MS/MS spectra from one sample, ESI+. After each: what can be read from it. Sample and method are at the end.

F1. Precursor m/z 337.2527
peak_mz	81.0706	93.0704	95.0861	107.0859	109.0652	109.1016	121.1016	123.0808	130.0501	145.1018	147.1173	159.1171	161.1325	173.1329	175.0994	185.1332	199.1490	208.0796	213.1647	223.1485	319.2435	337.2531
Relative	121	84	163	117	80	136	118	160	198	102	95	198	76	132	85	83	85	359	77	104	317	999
label	C6H9+	C7H9+	C7H11+	C8H11+	C7H9O+	C8H13+	C9H13+	C8H11O+	-	C11H13+	C11H15+	C12H15+	C12H17+	C13H17+	-	C14H17+	C15H19+	-	C16H21+	C17H19+	C24H31+	C24H33O+ (precursor)
Call: Ion formula probably C24H33O+. A better scan would help confirm this. Retention time: 821 s.

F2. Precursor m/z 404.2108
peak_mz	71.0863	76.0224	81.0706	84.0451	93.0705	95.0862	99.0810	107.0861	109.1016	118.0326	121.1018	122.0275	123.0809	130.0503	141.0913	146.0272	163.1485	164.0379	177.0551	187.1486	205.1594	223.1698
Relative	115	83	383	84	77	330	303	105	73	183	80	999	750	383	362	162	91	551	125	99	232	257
label	C5H11+	C2H6NS+	C6H9+	C4H6NO+	C7H9+	C7H11+	C6H11O+	C8H11+	C8H13+	C4H8NOS+	C9H13+	C3H8NO2S+	C8H11O+	C5H8NO3+	C8H13O2+	C5H8NO2S+	C12H19+	C5H10NO3S+	C10H9O3+	C14H19+	C14H21O+	C14H23O2+
Call: C19H34NO6S+; most likely C19H33NO6S as [M+H]+. No structure assigned. Likely class: Carboxylic acids and derivatives. Retention time: 812 s.

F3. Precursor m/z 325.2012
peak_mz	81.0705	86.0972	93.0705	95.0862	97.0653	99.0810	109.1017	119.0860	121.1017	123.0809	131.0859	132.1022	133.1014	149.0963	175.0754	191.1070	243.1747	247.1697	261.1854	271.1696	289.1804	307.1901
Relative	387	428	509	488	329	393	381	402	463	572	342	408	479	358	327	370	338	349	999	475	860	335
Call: Mass differences fit H2O to 307.1901, 2 H2O to 289.1804, 3 H2O to 271.1696, CH2O2 + H2O to 261.1854. By mass alone: 133.1014 C10H13+, 131.0859 C10H11+, 121.1017 C9H13+, 119.0860 C9H11+, 109.1017 C8H13+, 95.0862 C7H11+, 93.0705 C7H9+, 86.0972 C5H12N+, 81.0705 C6H9+. Retention time: 813 s.

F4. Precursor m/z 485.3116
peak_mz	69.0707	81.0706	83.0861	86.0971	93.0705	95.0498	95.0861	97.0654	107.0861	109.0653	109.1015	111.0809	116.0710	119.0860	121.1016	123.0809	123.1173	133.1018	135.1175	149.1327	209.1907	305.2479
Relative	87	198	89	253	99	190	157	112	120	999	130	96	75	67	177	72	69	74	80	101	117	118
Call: Mass differences fit C6H12O6 to 305.2479. By mass alone: 149.1327 C11H17+, 135.1175 C10H15+, 133.1018 C10H13+, 123.1173 C9H15+, 121.1016 C9H13+, 119.0860 C9H11+, 116.0710 C5H10NO2+, 109.1015 C8H13+, 107.0861 C8H11+, 97.0654 C6H9O+, 95.0861 C7H11+, 95.0498 C6H7O+, 93.0705 C7H9+, 86.0971 C5H12N+, 83.0861 C6H11+, 81.0706 C6H9+, 69.0707 C5H9+. Retention time: 814 s.

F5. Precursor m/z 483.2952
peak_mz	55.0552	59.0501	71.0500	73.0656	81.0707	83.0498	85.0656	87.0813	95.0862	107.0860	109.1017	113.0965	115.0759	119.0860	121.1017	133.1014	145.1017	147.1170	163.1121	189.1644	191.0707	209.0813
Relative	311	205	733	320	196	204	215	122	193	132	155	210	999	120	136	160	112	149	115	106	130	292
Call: Ranked ion formulas (unconfirmed): C26H43O8+ (score 0.64, explains 100%). If C26H43O8+: peaks explained: 209.0813 C11H13O4+, 191.0707 C11H11O3+, 189.1644 C14H21+, 163.1121 C11H15O+, 147.1170 C11H15+, 145.1017 C11H13+, 133.1014 C10H13+, 121.1017 C9H13+, 119.0860 C9H11+, 115.0759 C6H11O2+, 113.0965 C7H13O+, 109.1017 C8H13+, 107.0860 C8H11+, 95.0862 C7H11+, 87.0813 C5H11O+, 85.0656 C5H9O+, 83.0498 C5H7O+, 81.0707 C6H9+, 73.0656 C4H9O+, 71.0500 C4H7O+, 59.0501 C3H7O+, 55.0552 C4H7+. Retention time: 822 s.

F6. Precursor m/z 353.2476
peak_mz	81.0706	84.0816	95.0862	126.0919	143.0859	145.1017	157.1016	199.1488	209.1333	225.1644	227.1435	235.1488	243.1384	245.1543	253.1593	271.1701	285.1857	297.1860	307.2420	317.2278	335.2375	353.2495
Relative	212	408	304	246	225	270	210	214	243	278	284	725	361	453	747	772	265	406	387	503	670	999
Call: Mass differences fit H2O to 335.2375, 2 H2O to 317.2278, CH2O2 to 307.2420, C4H8 to 297.1860. By mass alone: 157.1016 C12H13+, 145.1017 C11H13+, 143.0859 C11H11+, 95.0862 C7H11+, 84.0816 C5H10N+, 81.0706 C6H9+. Retention time: 813 s.

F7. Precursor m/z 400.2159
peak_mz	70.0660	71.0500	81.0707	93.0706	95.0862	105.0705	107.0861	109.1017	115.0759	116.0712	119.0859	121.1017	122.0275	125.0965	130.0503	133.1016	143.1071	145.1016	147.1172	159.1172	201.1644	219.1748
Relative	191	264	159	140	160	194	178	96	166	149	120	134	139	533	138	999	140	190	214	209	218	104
label	C4H8N+	C4H7O+	C6H9+	C7H9+	C7H11+	C8H9+	C8H11+	C8H13+	C6H11O2+	C5H10NO2+	C9H11+	C9H13+	C3H8NO2S+	C8H13O+	C5H8NO3+	C10H13+	C8H15O2+	C11H13+	C11H15+	C12H15+	C15H21+	C15H23O+
Call: Ion formula probably C20H34NO5S+. Retention time: 806 s.

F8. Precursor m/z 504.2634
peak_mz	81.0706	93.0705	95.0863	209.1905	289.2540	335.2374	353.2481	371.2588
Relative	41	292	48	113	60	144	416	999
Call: Ion formula probably C24H42NO8S+. Retention time: 837 s.

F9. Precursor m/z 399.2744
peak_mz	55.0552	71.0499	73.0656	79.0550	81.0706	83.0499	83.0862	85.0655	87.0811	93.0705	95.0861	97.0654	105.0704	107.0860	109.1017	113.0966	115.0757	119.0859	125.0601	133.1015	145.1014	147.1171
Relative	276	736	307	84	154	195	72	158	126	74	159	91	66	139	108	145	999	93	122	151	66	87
label	C4H7+	C4H7O+	C4H9O+	C6H7+	C6H9+	C5H7O+	C6H11+	C5H9O+	C5H11O+	C7H9+	C7H11+	C6H9O+	C8H9+	C8H11+	C8H13+	C7H13O+	C6H11O2+	C9H11+	C7H9O2+	C10H13+	C11H13+	C11H15+
Call: C22H39O6+; most likely C22H38O6 as [M+H]+. No structure assigned. Retention time: 809 s.

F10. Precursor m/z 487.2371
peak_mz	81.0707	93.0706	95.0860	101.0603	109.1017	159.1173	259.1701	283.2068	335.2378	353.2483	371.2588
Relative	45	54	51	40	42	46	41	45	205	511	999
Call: Ion formula probably C24H39O8S+. Retention time: 836 s.

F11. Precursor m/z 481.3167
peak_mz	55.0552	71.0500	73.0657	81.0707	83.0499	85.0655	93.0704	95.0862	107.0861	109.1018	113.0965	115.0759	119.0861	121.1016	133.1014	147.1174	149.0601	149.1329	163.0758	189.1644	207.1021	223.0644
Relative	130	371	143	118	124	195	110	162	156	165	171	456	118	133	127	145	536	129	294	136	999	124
label	C4H7+	C4H7O+	C4H9O+	C6H9+	C5H7O+	C5H9O+	C7H9+	C7H11+	C8H11+	C8H13+	C7H13O+	C6H11O2+	C9H11+	C9H13+	C10H13+	C11H15+	C9H9O2+	C11H17+	C10H11O2+	C14H21+	C12H15O3+	-
Call: C27H45O7+; most likely C27H44O7 as [M+H]+. No structure assigned. Retention time: 839 s.

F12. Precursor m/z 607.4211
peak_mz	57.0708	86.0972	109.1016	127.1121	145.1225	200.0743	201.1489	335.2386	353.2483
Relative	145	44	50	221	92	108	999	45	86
label	C4H9+	-	C8H13+	C8H15O+	C8H17O2+	-	C11H21O3+	-	-
Call: Ion formula probably C35H59O8+. Retention time: 806 s.

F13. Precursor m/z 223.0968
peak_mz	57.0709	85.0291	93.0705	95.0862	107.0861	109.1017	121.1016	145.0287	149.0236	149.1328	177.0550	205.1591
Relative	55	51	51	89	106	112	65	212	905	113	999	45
label	C4H9+	C4H5O2+	C7H9+	C7H11+	C8H11+	C8H13+	C9H13+	C9H5O2+	C8H5O3+	-	C10H9O3+	-
Call: Likely Diethyl phthalate, CCOC(=O)c1ccccc1C(=O)OCC or a close isomer (C12H14O4, [M+H]+). Retention time: 831 s.
Possible structures for C12H14O4 [M+H]+ (probability): Diethyl phthalate, CCOC(=O)c1ccccc1C(=O)OCC, p=0.40 | something else, p=0.60

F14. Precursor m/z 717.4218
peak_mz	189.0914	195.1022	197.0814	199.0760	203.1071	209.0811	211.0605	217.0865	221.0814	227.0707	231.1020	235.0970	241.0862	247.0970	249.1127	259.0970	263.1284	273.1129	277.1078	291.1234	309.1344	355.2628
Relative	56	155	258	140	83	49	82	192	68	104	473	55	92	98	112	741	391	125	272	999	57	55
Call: Ranked ion formulas (unconfirmed): C40H61O11+ (score 0.50, explains 100%). Retention time: 819 s.

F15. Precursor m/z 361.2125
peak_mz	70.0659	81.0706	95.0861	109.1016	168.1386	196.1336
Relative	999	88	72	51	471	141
label	C4H8N+	C6H9+	C7H11+	C8H13+	C10H18NO+	C11H18NO2+
Call: Tentatively CC(C)(C)CC(=O)N1CCCC1C(=O)NC(Cc1ccccc1)C(=O)O or a related isomer (C20H28N2O4, [M+H]+). Likely class: Carboxylic acids and derivatives. Retention time: 822 s.

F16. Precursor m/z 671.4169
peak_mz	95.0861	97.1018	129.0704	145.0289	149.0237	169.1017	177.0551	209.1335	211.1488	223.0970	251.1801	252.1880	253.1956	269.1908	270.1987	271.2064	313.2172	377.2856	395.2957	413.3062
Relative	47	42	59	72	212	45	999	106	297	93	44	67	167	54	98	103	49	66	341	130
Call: By mass alone: 129.0704 C10H9+. Ranked ion formulas (unconfirmed): C39H59O9+ (score 0.47, explains 100%). Retention time: 837 s.

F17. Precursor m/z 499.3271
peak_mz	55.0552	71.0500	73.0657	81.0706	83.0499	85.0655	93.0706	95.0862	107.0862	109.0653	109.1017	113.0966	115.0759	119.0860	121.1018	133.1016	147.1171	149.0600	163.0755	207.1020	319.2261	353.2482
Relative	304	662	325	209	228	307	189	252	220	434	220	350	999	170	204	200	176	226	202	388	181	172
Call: Ranked ion formulas (unconfirmed): C27H47O8+ (score 0.67, explains 96%). If C27H47O8+: main product ions: 353.2482 C24H33O2+, 207.1020 C12H15O3+, 163.0755 C10H11O2+, 149.0600 C9H9O2+, 147.1171 C11H15+, 133.1016 C10H13+, 121.1018 C9H13+, 119.0860 C9H11+, 115.0759 C6H11O2+, 113.0966 C7H13O+, 109.1017 C8H13+, 109.0653 C7H9O+, 107.0862 C8H11+, 95.0862 C7H11+, 93.0706 C7H9+, 85.0655 C5H9O+, 83.0499 C5H7O+, 81.0706 C6H9+, 73.0657 C4H9O+, 71.0500 C4H7O+, 55.0552 C4H7+. Retention time: 803 s.

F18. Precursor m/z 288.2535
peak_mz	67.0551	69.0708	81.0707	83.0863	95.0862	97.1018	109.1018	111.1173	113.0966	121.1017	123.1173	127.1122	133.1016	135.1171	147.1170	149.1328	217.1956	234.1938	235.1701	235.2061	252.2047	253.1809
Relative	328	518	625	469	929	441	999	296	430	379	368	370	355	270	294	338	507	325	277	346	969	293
label	C5H7+	C5H9+	C6H9+	C6H11+	C7H11+	C7H13+	C8H13+	C8H15+	C7H13O+	C9H13+	C9H15+	C8H15O+	C10H13+	C10H15+	C11H15+	C11H17+	C16H25+	-	-	C16H27O+	-	-
Call: C16H34NO3+; most likely C16H30O3 as [M+NH4]+. No structure assigned. Retention time: 825 s.

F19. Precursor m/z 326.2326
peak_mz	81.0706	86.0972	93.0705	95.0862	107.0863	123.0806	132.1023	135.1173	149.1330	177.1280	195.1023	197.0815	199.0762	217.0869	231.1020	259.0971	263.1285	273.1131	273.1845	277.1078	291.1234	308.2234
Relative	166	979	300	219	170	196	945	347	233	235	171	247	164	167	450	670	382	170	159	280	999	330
label	C6H9+	C5H12N+	C7H9+	C7H11+	C8H11+	C8H11O+	C6H14NO2+	C10H15+	C11H17+	C12H17O+	C11H15O3+	C10H13O4+	-	-	-	-	-	-	C18H25O2+	-	-	C18H30NO3+
Call: C18H32NO4+; most likely C18H31NO4 as [M+H]+. No structure assigned. Retention time: 820 s.

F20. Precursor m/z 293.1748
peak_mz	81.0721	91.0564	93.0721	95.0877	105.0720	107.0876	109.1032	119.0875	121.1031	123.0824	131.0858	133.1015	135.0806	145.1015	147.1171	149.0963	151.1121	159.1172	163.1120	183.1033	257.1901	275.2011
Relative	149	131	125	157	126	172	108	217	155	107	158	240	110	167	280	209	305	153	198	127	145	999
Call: Ion formula probably C17H25O4+. A better scan would help confirm this. Some main peaks are unassigned, so the spectrum may be mixed. Retention time: 822 s.

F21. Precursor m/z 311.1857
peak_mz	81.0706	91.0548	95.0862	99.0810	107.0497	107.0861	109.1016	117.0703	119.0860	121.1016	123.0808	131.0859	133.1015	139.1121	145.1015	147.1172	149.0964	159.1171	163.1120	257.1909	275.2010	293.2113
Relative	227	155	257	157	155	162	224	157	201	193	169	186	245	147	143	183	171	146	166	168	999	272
label	C6H9+	C7H7+	C7H11+	C6H11O+	C7H7O+	C8H11+	C8H13+	C9H9+	C9H11+	C9H13+	C8H11O+	C10H11+	C10H13+	C9H15O+	C11H13+	C11H15+	C10H13O+	C12H15+	C11H15O+	-	-	-
Call: Ion formula probably C17H27O5+. A better scan would help confirm this. Retention time: 823 s.
Possible structures for C17H26O5 [M+H]+ (probability): Botrydial, CC(=O)OC1CC(C)C(C=O)C2(O)C1C(C)(C)CC2(C)C=O, p=0.18 | 10-dehydroxy dihydrobotrydialone, CC(=O)OC1CC(C)C2COC(=O)C3(C)CC(C)(C)C1C23O, p=0.03 | something else, p=0.79

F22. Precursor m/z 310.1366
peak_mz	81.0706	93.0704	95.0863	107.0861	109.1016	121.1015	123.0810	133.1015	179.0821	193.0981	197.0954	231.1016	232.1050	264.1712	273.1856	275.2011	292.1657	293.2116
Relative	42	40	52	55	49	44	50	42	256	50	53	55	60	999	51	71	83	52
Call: By mass alone: 107.0861 C8H11+, 95.0863 C7H11+. Retention time: 823 s.

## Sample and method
Sample origin: Mus musculus
Mass spectrometer: Q-Exactive
Study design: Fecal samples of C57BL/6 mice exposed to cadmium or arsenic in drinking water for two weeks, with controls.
Sample metadata: method: nanoLC Q-Exactive positive DDA; strain: C57BL/6; time: 2 weeks exposure; material: feces; medium: drinking water
Data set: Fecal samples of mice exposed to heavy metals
